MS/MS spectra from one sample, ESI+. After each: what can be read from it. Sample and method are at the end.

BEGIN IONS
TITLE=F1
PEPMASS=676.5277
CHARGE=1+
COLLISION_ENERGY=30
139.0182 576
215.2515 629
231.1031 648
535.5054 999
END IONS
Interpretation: Ion formula probably C37H75NO7P+. This scan alone may not settle the call. Retention 13.6 min.

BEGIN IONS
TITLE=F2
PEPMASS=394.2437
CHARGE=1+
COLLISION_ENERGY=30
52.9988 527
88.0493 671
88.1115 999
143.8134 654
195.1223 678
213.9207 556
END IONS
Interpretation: Ion formula probably C18H36NO8+. This ion alone may not settle the call. Much of the strong signal is not assigned to this ion. The spectrum may be mixed. Retention 13.6 min.

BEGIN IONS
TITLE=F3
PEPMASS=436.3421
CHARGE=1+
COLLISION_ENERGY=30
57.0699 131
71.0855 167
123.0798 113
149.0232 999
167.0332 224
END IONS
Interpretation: Likely formula C26H42O4 ([M+NH4]+, ion C26H46NO4+). Likely class: Benzene and substituted derivatives. Estimated probability 0.92. Retention 13.6 min.
Chance of each structure for C26H42O4 [M+NH4]+: Dinonyl phthalate, CCCCCCCCCOC(=O)c1ccccc1C(=O)OCCCCCCCCC: 11%; Octyl decyl phthalate, CCCCCCCCCCOC(=O)c1ccccc1C(=O)OCCCCCCCC: 5%; 1-O-heptyl 2-O-undecyl benzene-1,2-dicarboxylate, CCCCCCCCCCCOC(=O)c1ccccc1C(=O)OCCCCCCC: 4%; bis(2-ethylheptyl) benzene-1,2-dicarboxylate, CCCCCC(CC)COC(=O)c1ccccc1C(=O)OCC(CC)CCCCC: 3%; none of these: 77%
Fragment ions: m/z 167.0332 C8H7O4+; m/z 149.0232 C8H5O3+; m/z 123.0798 C8H11O+; m/z 71.0855 C5H11+; m/z 57.0699 C4H9+

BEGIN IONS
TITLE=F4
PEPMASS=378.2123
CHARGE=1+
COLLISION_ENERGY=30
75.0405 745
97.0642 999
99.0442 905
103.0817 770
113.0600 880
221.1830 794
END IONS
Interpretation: Likely formula C17H28O8 ([M+NH4]+, ion C17H32NO8+). This scan alone may not settle the call. Estimated probability 0.86. Retention 13.6 min.
Chance of each structure for C17H28O8 [M+NH4]+: C(OCC(COCC1CO1)(COCC1CO1)COCC1CO1)C1CO1: 34%; CCC(=O)OCC(COC(=O)CC)(COC(=O)CC)COC(=O)CC: 5%; none of these: 61%
Fragment ions: m/z 113.0600 C6H9O2+; m/z 99.0442 C5H7O2+; m/z 97.0642 C6H9O+

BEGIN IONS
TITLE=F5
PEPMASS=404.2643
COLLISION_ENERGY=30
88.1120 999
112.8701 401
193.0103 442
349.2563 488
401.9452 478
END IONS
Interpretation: Ion formula probably C20H38NO7+. This scan alone may not settle the call. Retention 13.6 min.

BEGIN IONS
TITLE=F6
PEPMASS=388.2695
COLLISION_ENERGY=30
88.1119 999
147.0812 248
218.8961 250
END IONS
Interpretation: Ion formula probably C20H38NO6+. This ion alone may not settle the call. Estimated probability 0.69. The spectrum may be mixed. Retention 13.6 min.
Fragment ions: m/z 88.1119 C5H14N+

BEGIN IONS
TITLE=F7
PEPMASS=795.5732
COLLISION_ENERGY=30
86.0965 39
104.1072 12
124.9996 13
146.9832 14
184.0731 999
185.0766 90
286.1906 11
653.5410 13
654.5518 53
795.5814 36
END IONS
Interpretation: The ion is C45H81NO8P+. Likely class: Glycerophospholipids. The selected precursor is its M+1 isotope peak. Estimated probability 0.98. The spectrum may be mixed. Retention 13.6 min.

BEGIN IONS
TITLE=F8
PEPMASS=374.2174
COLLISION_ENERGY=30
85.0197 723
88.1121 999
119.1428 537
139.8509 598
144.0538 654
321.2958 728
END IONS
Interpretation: Ion formula probably C18H32NO7+. This scan alone may not settle the call. Much of the strong signal is not assigned to this ion. The spectrum may be mixed. Retention 13.6 min.

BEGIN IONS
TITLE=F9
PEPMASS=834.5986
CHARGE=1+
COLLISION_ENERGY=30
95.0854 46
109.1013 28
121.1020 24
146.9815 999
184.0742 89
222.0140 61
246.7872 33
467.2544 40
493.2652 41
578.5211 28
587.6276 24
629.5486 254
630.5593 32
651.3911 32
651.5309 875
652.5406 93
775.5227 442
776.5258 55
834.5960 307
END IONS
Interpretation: Ion formula probably C46H86NNaO8P+. Estimated probability 0.59. Retention 13.6 min.
Fragment ions: m/z 834.5960 C46H86NNaO8P+ precursor; m/z 775.5227 C43H77NaO8P+ (loss of C3H9N); m/z 629.5486 C41H73O4+; m/z 467.2544 C25H40O6P+; m/z 222.0140 C4H10NNaO6P+; m/z 146.9815 C2H5NaO4P+; m/z 95.0854 C7H11+

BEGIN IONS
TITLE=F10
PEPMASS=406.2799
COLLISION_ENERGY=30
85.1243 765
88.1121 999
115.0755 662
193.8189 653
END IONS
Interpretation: Ion formula probably C20H40NO7+. Estimated probability 0.72. The spectrum may be mixed. Retention 13.6 min.
Fragment ions: m/z 115.0755 C6H11O2+; m/z 88.1121 C5H14N+

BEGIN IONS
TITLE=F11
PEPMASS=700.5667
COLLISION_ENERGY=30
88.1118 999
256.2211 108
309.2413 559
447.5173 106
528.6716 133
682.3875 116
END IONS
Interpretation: Low-mass fragments fit 88.1118 C5H14N+. Tentative formulas, best first: C47H74NO3+ (score 0.26, explains 56%). The spectrum may be mixed. Retention 13.6 min.

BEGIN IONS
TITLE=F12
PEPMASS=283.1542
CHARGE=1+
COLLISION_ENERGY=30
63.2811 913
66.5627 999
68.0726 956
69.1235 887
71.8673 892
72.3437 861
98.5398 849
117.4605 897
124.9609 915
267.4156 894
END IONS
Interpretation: Ion formula probably C15H23O5+. This scan alone may not settle the call. Much of the strong signal is not assigned to this ion. The spectrum may be mixed. Retention 13.6 min.

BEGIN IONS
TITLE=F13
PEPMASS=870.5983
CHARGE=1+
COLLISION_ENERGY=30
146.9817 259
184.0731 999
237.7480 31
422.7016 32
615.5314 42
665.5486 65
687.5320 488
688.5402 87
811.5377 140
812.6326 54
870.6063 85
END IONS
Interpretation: Ion formula probably C49H86NNaO8P+. Estimated probability 0.83. The spectrum may be mixed. Retention 13.6 min.
Fragment ions: m/z 870.6063 C49H86NNaO8P+ precursor; m/z 615.5314 C38H72NaO4+; m/z 146.9817 C2H5NaO4P+

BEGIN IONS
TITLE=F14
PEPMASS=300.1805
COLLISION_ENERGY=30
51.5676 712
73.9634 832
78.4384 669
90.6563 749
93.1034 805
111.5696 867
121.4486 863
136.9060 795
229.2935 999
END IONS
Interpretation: Ion formula probably C15H26NO5+. This ion alone may not settle the call. Much of the strong signal is not assigned to this ion. Retention 13.6 min.

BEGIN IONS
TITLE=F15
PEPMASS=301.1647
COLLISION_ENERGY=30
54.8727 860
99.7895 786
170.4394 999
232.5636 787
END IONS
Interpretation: Ion formula probably C15H25O6+. This ion alone may not settle the call. Much of the strong signal is not assigned to this ion. The spectrum may be mixed. Retention 13.6 min.

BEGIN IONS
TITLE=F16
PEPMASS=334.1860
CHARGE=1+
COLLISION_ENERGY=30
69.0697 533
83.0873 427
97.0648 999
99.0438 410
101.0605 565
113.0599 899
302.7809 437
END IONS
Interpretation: Ion formula probably C15H28NO7+. Estimated probability 0.58. Retention 13.6 min.
Fragment ions: m/z 113.0599 C6H9O2+; m/z 101.0605 C5H9O2+; m/z 99.0438 C5H7O2+; m/z 97.0648 C6H9O+; m/z 69.0697 C5H9+

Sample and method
Mass spectrometer: Thermo Orbitrap ID-X Tribrid
Run type: pooled QC
Method: positive mode lipidomics, C18
Sample: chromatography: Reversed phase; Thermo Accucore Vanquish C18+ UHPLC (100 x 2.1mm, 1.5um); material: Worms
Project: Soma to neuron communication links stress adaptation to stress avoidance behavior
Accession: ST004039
